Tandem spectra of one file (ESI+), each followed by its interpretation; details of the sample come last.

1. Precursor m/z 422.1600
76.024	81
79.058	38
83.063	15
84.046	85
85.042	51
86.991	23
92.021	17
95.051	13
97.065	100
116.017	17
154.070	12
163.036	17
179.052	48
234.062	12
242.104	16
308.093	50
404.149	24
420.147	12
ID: Tentative composition C16H28N3O8S+. A better scan would help confirm this. Confidence 0.68. It comes off at 1.9 min.
Peaks:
  m/z 84.046 C4H6NO+
  m/z 86.991 C3H3OS+
  m/z 95.051 C6H7O+
  m/z 97.065 C6H9O+
  m/z 116.017 C4H6NOS+
  m/z 163.036 C4H7N2O5+
  m/z 179.052 C10H11OS+
  m/z 234.062 C8H12NO7+ loss of C8H16N2OS
  m/z 404.149 C16H26N3O7S+ loss of H2O

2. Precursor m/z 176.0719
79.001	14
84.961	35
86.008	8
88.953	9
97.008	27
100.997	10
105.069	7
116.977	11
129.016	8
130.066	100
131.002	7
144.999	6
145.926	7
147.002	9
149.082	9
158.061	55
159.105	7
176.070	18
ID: C10H10NO2+; most likely C10H9NO2 as [M+H]+. No structure assigned. Confidence 0.82. It comes off at 1.9 min.
Peaks:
  m/z 105.069 C8H9+ loss of C2HNO2
  m/z 130.066 C9H8N+ loss of CH2O2
  m/z 158.061 C10H8NO+ loss of H2O
  m/z 176.070 C10H10NO2+ (precursor)

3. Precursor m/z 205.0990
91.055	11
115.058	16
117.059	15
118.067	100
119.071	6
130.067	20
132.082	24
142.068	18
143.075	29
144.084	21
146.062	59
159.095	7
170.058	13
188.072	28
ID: Tentatively Tryptophan, NC(Cc1c[nH]c2ccccc12)C(=O)O (C11H12N2O2, [M+H]+). A better scan would help confirm this. Confidence 0.57. It comes off at 1.9 min.
Structure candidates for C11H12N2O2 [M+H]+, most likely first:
  Tryptophan, NC(Cc1c[nH]c2ccccc12)C(=O)O (0.57)
  none of these (0.43)
Peaks:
  m/z 91.055 C7H7+ loss of C4H6N2O2
  m/z 118.067 C8H8N+ loss of C3H5NO2
  m/z 132.082 C9H10N+ loss of C2H3NO2
  m/z 146.062 C9H8NO+ loss of C2H5NO
  m/z 170.058 C11H8NO+ loss of H2O + NH3
  m/z 188.072 C11H10NO2+ loss of NH3

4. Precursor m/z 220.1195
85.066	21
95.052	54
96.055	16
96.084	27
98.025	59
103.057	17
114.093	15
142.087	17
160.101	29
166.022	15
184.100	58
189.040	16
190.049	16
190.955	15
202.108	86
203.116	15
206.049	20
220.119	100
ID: Tentative composition C9H18NO5+. It comes off at 2.1 min.

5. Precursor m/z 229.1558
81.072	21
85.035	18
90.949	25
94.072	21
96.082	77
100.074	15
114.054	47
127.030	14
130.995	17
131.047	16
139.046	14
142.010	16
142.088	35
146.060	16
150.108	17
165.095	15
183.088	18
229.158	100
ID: Ion formula C11H21N2O3+; adduct and structure open. A better scan would help confirm this. It comes off at 2.3 min.

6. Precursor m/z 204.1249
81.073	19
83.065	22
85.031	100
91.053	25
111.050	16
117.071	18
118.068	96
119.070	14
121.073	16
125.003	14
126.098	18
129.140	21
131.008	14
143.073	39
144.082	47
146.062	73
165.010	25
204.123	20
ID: Tentative composition C9H18NO4+. A better scan would help confirm this. Some main peaks are unassigned, so the spectrum may be mixed. It comes off at 2.3 min.

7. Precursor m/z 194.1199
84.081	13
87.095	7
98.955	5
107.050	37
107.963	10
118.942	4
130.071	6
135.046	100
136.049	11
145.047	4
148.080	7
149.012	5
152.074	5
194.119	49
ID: Ion formula C11H16NO2+; adduct and structure open. A better scan would help confirm this. Confidence 0.90. It comes off at 2.3 min.
Structure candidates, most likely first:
  (4-carboxyphenyl)methyl-trimethylazanium, C[N+](C)(C)Cc1ccc(C(=O)O)cc1 as [M]+ (0.11)
  2-phenyl-2-(trimethylazaniumyl)acetate, C[N+](C)(C)C(C(=O)[O-])c1ccccc1 as [M+H]+ (0.03)
  C[N+](C)(C)CC(=O)c1ccc(O)cc1 as [M]+ (in silico) (0.03)
  none of these (0.83)
Peaks:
  m/z 84.081 C5H10N+ loss of C6H6O2
  m/z 107.050 C7H7O+ loss of C4H9NO
  m/z 135.046 C8H7O2+ loss of C3H9N
  m/z 194.119 C11H16NO2+ (precursor)

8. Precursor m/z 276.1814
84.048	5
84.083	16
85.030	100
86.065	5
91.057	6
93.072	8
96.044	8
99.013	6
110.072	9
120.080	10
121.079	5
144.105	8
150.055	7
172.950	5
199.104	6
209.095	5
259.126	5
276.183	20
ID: Tentative composition C13H26NO5+. Confidence 0.79. It comes off at 2.3 min.
Peaks:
  m/z 85.030 C4H5O2+ loss of C9H21NO3
  m/z 96.044 C5H6NO+ loss of C8H20O4
  m/z 120.080 C8H10N+ loss of C5H16O5
  m/z 150.055 C8H8NO2+ loss of C5H18O3
  m/z 276.183 C13H26NO5+ (precursor)

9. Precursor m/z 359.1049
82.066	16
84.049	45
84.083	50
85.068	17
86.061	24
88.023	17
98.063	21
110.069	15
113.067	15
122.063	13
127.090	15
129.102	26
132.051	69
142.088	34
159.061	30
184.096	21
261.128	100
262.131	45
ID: C11H24N2O7PS+; most likely C11H23N2O7PS as [M+H]+. No structure assigned. Confidence 0.88. It comes off at 2.3 min.
Structure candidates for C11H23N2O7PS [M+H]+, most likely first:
  Phosphopantetheine, CC(C)(COP(=O)(O)O)C(O)C(=O)NCCC(=O)NCCS (0.46)
  4'-Phosphopantetheine, CC(C)(COO[PH](=O)O)C(O)C(=O)NCCC(=O)NCCS (0.04)
  none of these (0.50)
Peaks:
  m/z 82.066 C5H8N+
  m/z 86.061 C4H8NO+
  m/z 88.023 C3H6NS+
  m/z 122.063 C4H12NOS+
  m/z 129.102 C6H13N2O+
  m/z 142.088 C7H12NO2+
  m/z 184.096 C9H14NO3+ loss of C2H10NO4PS
  m/z 261.128 C11H21N2O3S+ loss of H3PO4

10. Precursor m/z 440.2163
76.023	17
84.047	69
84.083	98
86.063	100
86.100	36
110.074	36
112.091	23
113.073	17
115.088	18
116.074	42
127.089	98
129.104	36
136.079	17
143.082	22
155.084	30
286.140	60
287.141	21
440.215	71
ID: Ion formula C19H30N5O7+; adduct and structure open. Some main peaks are unassigned, so the spectrum may be mixed. It comes off at 2.3 min.

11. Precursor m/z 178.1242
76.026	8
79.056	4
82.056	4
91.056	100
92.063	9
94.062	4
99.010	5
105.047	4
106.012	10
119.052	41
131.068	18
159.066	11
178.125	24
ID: Tentative composition C11H16NO+. A better scan would help confirm this. Confidence 0.80. It comes off at 2.3 min.
Structure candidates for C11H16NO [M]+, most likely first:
  (2-formylphenyl)methyl-trimethylazanium, C[N+](C)(C)Cc1ccccc1C=O (0.27)
  (4-formylphenyl)methyl-trimethylazanium, C[N+](C)(C)Cc1ccc(C=O)cc1 (0.18)
  trimethyl-(2-oxo-1-phenylethyl)azanium, C[N+](C)(C)C(C=O)c1ccccc1 (0.04)
  trimethyl(phenacyl)azanium, C[N+](C)(C)CC(=O)c1ccccc1 (0.04)
  none of these (0.47)
Peaks:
  m/z 79.056 C6H7+ loss of C5H9NO
  m/z 91.056 C7H7+ loss of C4H9NO

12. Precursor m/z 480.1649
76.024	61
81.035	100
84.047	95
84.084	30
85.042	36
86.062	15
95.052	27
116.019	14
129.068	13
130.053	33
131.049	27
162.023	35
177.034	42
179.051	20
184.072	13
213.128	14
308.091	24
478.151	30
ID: C18H30N3O10S+; most likely C18H29N3O10S as [M+H]+. No structure assigned. Confidence 0.86. It comes off at 2.4 min.
Peaks:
  m/z 81.035 C5H5O+
  m/z 86.062 C4H8NO+
  m/z 129.068 C10H9+
  m/z 131.049 C9H7O+
  m/z 162.023 C5H8NO3S+
  m/z 184.072 C7H10N3O3+
  m/z 213.128 C15H17O+
  m/z 308.091 C10H18N3O6S+ loss of C8H12O4

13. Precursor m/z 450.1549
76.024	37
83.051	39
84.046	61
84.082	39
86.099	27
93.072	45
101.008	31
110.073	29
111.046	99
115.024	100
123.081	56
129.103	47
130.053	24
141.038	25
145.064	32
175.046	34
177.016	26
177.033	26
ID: C17H28N3O9S+; most likely C17H27N3O9S as [M+H]+. No structure assigned. Confidence 0.85. It comes off at 2.4 min.
Peaks:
  m/z 83.051 C5H7O+
  m/z 84.046 C4H6NO+
  m/z 84.082 C5H10N+
  m/z 123.081 C8H11O+
  m/z 129.103 C6H13N2O+
  m/z 145.064 C10H9O+
  m/z 177.016 C4H5N2O6+

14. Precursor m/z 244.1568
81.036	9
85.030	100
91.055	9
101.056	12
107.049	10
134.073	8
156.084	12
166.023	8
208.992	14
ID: Tentative composition C12H22NO4+. A better scan would help confirm this. Confidence 0.80. It comes off at 2.4 min.
Peaks:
  m/z 85.030 C4H5O2+ loss of C8H17NO2
  m/z 91.055 C7H7+ loss of C5H15NO4
  m/z 107.049 C7H7O+ loss of C5H15NO3

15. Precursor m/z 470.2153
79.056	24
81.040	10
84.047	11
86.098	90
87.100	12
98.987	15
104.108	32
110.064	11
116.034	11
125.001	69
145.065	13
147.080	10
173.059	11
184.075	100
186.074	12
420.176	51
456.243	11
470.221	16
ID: Tentatively the lipid PC 11:1;O2 (C19H36NO10P, [M+H]+). A better scan would help confirm this. Confidence 0.55. It comes off at 2.4 min.
Peaks:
  m/z 79.056 C6H7+
  m/z 86.098 C5H12N+
  m/z 104.108 C5H14NO+
  m/z 116.034 C4H6NO3+
  m/z 125.001 C2H6O4P+
  m/z 145.065 C10H9O+
  m/z 147.080 C10H11O+
  m/z 186.074 C8H12NO4+
  m/z 420.176 C18H31NO8P+ loss of CH6O2
  m/z 470.221 C19H37NO10P+ (precursor)

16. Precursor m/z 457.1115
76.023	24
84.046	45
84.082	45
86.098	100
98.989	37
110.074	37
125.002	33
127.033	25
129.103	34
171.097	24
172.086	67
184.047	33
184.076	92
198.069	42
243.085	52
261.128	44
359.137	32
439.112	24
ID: Tentative composition C17H22N4O9P+. Confidence 0.66. It comes off at 2.4 min.
Structure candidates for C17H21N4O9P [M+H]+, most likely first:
  flavin mononucleotide, Cc1cc2nc3c(O)nc(=O)nc-3n(CC(O)C(O)C(O)COP(=O)(O)O)c2cc1C (0.26)
  Cc1ccc2c(nc3c(=O)[nH]c(=O)nc-3n2CC(O)C(O)C(O)COP(=O)(O)O)c1C (0.13)
  Cc1cc2nc3c(=O)[nH]c(=O)nc-3n(CC(O)C(OP(=O)(O)O)C(O)CO)c2cc1C (0.08)
  Cc1cc2nc3c(=O)[nH]c(=O)nc-3n(CC(O)C(O)C(CO)OP(=O)(O)O)c2cc1C (0.06)
  none of these (0.47)
Peaks:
  m/z 84.046 C4H6NO+
  m/z 84.082 C5H10N+
  m/z 86.098 C5H12N+
  m/z 129.103 C6H13N2O+
  m/z 184.076 C12H10NO+
  m/z 359.137 C17H19N4O5+ loss of H3PO4

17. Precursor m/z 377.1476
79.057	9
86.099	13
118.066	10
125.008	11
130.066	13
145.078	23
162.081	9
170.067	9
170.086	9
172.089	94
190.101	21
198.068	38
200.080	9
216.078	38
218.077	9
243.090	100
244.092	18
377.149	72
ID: Likely Riboflavin, Cc1cc2nc3c(=O)[nH]c(=O)nc-3n(CC(O)C(O)C(O)CO)c2cc1C (C17H20N4O6, [M+H]+). Confidence 0.80. It comes off at 2.4 min.
Structure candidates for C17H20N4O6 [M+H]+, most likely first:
  Riboflavin, Cc1cc2nc3c(=O)[nH]c(=O)nc-3n(CC(O)C(O)C(O)CO)c2cc1C (0.80)
  Cc1cc2nc3[nH]c(=O)n(CC(O)C(O)C(O)CO)c(=O)c3nc2cc1C (0.09)
  Cc1ccc2c(nc3c(=O)[nH]c(=O)nc-3n2CC(O)C(O)C(O)CO)c1C (0.05)
  none of these (0.06)
Peaks:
  m/z 118.066 C8H8N+
  m/z 130.066 C9H8N+
  m/z 145.078 C9H9N2+
  m/z 170.067 C4H12NO6+
  m/z 200.080 C11H10N3O+ loss of C6H11NO5
  m/z 216.078 C11H10N3O2+ loss of C6H11NO4
  m/z 218.077 C7H12N3O5+ loss of C10H9NO
  m/z 243.090 C12H11N4O2+ from *n1c2nc(=O)[nH]c(=O)c-2nc2cc(C)c(C)cc21
  m/z 377.149 C17H21N4O6+ (precursor)

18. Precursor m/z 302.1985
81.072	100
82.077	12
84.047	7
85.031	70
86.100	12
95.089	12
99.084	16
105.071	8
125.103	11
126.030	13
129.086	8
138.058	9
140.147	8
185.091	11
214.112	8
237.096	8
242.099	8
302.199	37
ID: Tentative composition C15H28NO5+. A better scan would help confirm this. Some main peaks are unassigned, so the spectrum may be mixed. It comes off at 2.5 min.

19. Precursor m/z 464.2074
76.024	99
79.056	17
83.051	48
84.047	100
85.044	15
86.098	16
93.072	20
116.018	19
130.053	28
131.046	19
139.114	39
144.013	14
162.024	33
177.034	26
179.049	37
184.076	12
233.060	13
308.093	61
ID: C19H34N3O8S+; most likely C19H33N3O8S as [M+H]+. No structure assigned. Some main peaks are unassigned, so the spectrum may be mixed. It comes off at 2.5 min.

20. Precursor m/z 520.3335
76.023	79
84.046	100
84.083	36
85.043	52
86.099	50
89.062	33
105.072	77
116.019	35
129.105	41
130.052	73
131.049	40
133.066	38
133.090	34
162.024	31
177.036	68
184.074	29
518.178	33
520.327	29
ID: Tentative composition C22H50NO12+. A better scan would help confirm this. Some main peaks are unassigned, so the spectrum may be mixed. It comes off at 2.5 min.

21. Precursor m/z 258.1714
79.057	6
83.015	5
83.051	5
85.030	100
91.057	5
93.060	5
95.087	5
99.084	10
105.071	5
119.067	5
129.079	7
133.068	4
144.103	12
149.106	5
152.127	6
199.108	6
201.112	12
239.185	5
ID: Tentative composition C13H24NO4+. Some main peaks are unassigned, so the spectrum may be mixed. It comes off at 2.5 min.

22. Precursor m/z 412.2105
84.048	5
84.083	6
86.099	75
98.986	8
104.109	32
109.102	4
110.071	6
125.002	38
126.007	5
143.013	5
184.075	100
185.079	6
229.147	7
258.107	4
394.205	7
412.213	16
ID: Tentatively the lipid LPC 9:1;O (C17H34NO8P, [M+H]+). Confidence 0.72. It comes off at 2.5 min.
Peaks:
  m/z 98.986 H4O4P+
  m/z 104.109 C5H14NO+
  m/z 109.102 C8H13+
  m/z 258.107 C8H21NO6P+ loss of C9H14O2
  m/z 412.213 C17H35NO8P+ (precursor)

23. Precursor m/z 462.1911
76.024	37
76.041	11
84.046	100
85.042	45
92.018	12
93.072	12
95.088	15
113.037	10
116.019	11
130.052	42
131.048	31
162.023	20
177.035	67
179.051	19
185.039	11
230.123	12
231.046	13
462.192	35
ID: C19H32N3O8S+; most likely C19H31N3O8S as [M+H]+. No structure assigned. Confidence 0.84. It comes off at 2.6 min.
Structure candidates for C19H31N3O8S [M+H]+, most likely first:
  CCCCCC1OC(=O)CC1SCC(NC(=O)CCC(N)C(=O)O)C(=O)NCC(=O)O (in silico) (0.08)
  CCCCC=CC(CC(=O)O)SCC(NC(=O)CCC(N)C(=O)O)C(=O)NCC(=O)O (in silico) (0.03)
  none of these (0.89)
Peaks:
  m/z 84.046 C4H6NO+
  m/z 92.018 C2H6NOS+
  m/z 113.037 C9H5+
  m/z 162.023 C5H8NO3S+
  m/z 230.123 C11H20NO2S+
  m/z 462.192 C19H32N3O8S+ (precursor)

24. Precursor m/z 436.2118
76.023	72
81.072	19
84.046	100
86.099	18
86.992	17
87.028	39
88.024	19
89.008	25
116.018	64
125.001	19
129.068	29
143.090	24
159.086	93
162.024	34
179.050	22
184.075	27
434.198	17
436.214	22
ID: C18H34N3O7S+; most likely C18H33N3O7S as [M+H]+. No structure assigned. Confidence 0.87. It comes off at 2.6 min.
Structure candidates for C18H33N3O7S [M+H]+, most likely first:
  NC(CCC(=O)NC(CSCCCCCCCCO)C(=O)NCC(=O)O)C(=O)O (in silico) (0.06)
  CCCCCC(CCO)SCC(NC(=O)CCC(N)C(=O)O)C(=O)NCC(=O)O (in silico) (0.05)
  Glutamyl-S-(C8H17O)-cysteinylglycine, CCCCCCCC(O)SCC(NC(=O)CCC(N)C(=O)O)C(=O)NCC(=O)O (0.03)
  none of these (0.86)
Peaks:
  m/z 76.023 C2H6NS+
  m/z 81.072 C6H9+
  m/z 84.046 C4H6NO+
  m/z 86.992 C3H3OS+
  m/z 116.018 C4H6NOS+
  m/z 129.068 C10H9+
  m/z 143.090 C8H15S+
  m/z 436.214 C18H34N3O7S+ (precursor)

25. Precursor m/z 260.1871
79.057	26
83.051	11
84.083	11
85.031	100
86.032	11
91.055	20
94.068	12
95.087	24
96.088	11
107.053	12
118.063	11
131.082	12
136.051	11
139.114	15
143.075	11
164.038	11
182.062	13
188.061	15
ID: Tentative composition C13H26NO4+. Some main peaks are unassigned, so the spectrum may be mixed. It comes off at 2.6 min.

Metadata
Mass spectrometer: maXis
Sample metadata: run type: pooled QC
Dataset: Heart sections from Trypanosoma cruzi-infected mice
